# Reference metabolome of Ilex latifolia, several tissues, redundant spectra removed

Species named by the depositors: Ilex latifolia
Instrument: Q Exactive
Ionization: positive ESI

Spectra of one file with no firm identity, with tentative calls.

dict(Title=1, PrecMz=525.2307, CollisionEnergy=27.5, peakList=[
    (81.071, 11, "C6H9+"),
    (91.055, 11, "C7H7+"),
    (105.070, 11, "C8H9+"),
    (131.086, 13, "C10H11+"),
    (203.053, 19, "C6H12NaO6+"),
    (275.074, 16, "C9H16NaO8+"),
    (333.081, 20, "C11H18NaO10+"),
    (335.095, 227, "C11H20NaO10+"),
    (393.188, 11, "C19H30NaO7+"),
    (525.231, 999, "precursor")
])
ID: C24H38NaO11+; most likely C24H38O11 as [M+Na]+. No structure assigned.
Ranked candidates for C24H38O11 [M+Na]+: CC1=C(C=CC(C)OC2OC(COC3OCC(O)C(O)C3O)C(O)C(O)C2O)C(C)(C)CC(=O)C1, p=13% | none of these, p=87%

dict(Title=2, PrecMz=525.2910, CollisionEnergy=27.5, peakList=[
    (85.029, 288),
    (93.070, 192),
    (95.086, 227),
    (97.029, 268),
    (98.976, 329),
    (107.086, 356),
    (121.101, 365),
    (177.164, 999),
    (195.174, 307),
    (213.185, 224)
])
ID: Low-mass fragments fit 121.101 C9H13+, 107.086 C8H11+, 97.029 C5H5O2+, 95.086 C7H11+, 93.070 C7H9+, 85.029 C4H5O2+.

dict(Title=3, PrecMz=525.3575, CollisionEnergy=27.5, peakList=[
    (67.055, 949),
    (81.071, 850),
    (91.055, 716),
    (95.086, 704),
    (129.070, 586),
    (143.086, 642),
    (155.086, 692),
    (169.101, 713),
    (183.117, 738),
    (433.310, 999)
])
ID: Low-mass fragments fit 169.101 C13H13+, 155.086 C12H11+, 143.086 C11H11+, 129.070 C10H9+, 95.086 C7H11+, 91.055 C7H7+. Possible markers: 91.055 (benzyl or tropylium).

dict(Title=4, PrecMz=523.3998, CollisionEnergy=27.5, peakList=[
    (57.071, 459, "C4H9+"),
    (67.055, 341, "C5H7+"),
    (71.086, 305, "C5H11+"),
    (81.034, 347, "C5H5O+"),
    (81.071, 392, "C6H9+"),
    (83.086, 299, "C6H11+"),
    (95.086, 352, "C7H11+"),
    (193.123, 410, "C12H17O2+"),
    (211.133, 456, "C12H19O3+"),
    (523.400, 999, "precursor")
])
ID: Tentative composition C31H55O6+.

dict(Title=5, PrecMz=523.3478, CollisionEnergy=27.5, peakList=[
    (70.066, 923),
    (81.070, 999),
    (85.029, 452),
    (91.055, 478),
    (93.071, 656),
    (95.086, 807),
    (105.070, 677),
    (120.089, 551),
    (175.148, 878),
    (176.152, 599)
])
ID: Low-mass fragments fit 105.070 C8H9+, 95.086 C7H11+, 91.055 C7H7+, 85.029 C4H5O2+, 81.070 C6H9+. Possible markers: 91.055 (benzyl or tropylium).

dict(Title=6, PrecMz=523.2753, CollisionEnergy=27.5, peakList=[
    (95.086, 151, "C7H11+"),
    (109.101, 393, "C8H13+"),
    (119.086, 131, "C9H11+"),
    (135.117, 248, "C10H15+"),
    (145.028, 123, "C9H5O2+"),
    (163.039, 999, "C9H7O3+"),
    (175.148, 287, "C13H19+"),
    (193.159, 272, "C13H21O+"),
    (211.169, 395, "C13H23O2+"),
    (331.081, 139)
])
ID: C24H43O12+; most likely C24H42O12 as [M+H]+. No structure assigned.

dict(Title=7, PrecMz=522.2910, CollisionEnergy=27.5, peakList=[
    (95.086, 150, "C7H11+"),
    (105.070, 98, "C8H9+"),
    (109.102, 190, "C8H13+"),
    (119.086, 387, "C9H11+"),
    (133.101, 436, "C10H13+"),
    (135.117, 74, "C10H15+"),
    (137.096, 72, "C9H13O+"),
    (147.117, 106, "C11H15+"),
    (175.148, 999, "C13H19+"),
    (193.159, 227, "C13H21O+")
])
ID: C24H44NO11+; most likely C24H40O11 as [M+NH4]+. No structure assigned.

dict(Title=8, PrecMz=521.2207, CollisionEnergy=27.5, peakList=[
    (98.976, 28),
    (110.976, 9),
    (137.060, 10, "C8H9O2+"),
    (170.997, 11),
    (227.126, 13, "C10H20NaO4+"),
    (269.108, 14),
    (335.095, 62, "C11H20NaO10+"),
    (389.178, 87, "C16H30NaO9+"),
    (401.149, 7),
    (521.220, 999, "precursor")
])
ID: C21H38NaO13+; most likely C21H38O13 as [M+Na]+. No structure assigned.

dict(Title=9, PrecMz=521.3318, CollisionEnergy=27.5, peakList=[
    (81.071, 728, "C6H9+"),
    (93.071, 611, "C7H9+"),
    (95.086, 886, "C7H11+"),
    (105.070, 560, "C8H9+"),
    (107.086, 485, "C8H11+"),
    (109.102, 480, "C8H13+"),
    (119.086, 530, "C9H11+"),
    (121.101, 437, "C9H13+"),
    (139.112, 999, "C9H15O+"),
    (305.247, 410)
])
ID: C26H49O10+; most likely C26H48O10 as [M+H]+. No structure assigned.

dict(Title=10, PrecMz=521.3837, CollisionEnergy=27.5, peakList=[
    (57.071, 457, "C4H9+"),
    (67.055, 311, "C5H7+"),
    (71.086, 296, "C5H11+"),
    (79.055, 248, "C6H7+"),
    (81.071, 383, "C6H9+"),
    (93.070, 323, "C7H9+"),
    (95.086, 436, "C7H11+"),
    (163.112, 420, "C11H15O+"),
    (227.128, 413, "C12H19O4+"),
    (521.385, 999, "precursor")
])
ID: Tentative composition C31H53O6+.

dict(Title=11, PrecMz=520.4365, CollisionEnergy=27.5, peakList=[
    (74.097, 999, "C4H12N+"),
    (81.071, 22),
    (95.086, 24),
    (105.070, 28),
    (119.086, 25),
    (167.070, 56, "C9H11O3+"),
    (221.155, 29),
    (340.240, 34),
    (440.294, 96),
    (447.347, 65, "C28H47O4+ loss of C4H11N")
])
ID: Tentative composition C32H58NO4+.

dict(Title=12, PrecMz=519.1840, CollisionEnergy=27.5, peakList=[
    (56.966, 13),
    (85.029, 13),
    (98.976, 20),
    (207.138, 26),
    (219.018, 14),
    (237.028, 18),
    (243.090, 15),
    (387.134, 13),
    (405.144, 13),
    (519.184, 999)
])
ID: Unassigned.

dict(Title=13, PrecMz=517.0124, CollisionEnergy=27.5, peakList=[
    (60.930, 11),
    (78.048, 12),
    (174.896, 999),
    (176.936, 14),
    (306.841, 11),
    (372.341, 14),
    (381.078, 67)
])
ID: Likely inorganic or metal-containing ion.

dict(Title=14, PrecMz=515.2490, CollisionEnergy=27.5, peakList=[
    (55.055, 308, "C4H7+"),
    (73.029, 265, "C3H5O2+"),
    (119.086, 312, "C9H11+"),
    (133.101, 425, "C10H13+"),
    (147.080, 287, "C10H11O+"),
    (161.133, 658, "C12H17+"),
    (203.143, 999, "C14H19O+"),
    (221.154, 513, "C14H21O2+"),
    (374.143, 342),
    (383.206, 295, "C20H31O7+")
])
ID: C25H39O11+; most likely C25H38O11 as [M+H]+. No structure assigned.

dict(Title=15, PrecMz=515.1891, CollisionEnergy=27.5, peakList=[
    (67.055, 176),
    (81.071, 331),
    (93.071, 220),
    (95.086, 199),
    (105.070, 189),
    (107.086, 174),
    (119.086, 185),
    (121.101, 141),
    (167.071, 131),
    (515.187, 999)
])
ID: Low-mass fragments fit 167.071 C9H11O3+, 121.101 C9H13+, 119.086 C9H11+, 107.086 C8H11+, 105.070 C8H9+, 95.086 C7H11+.
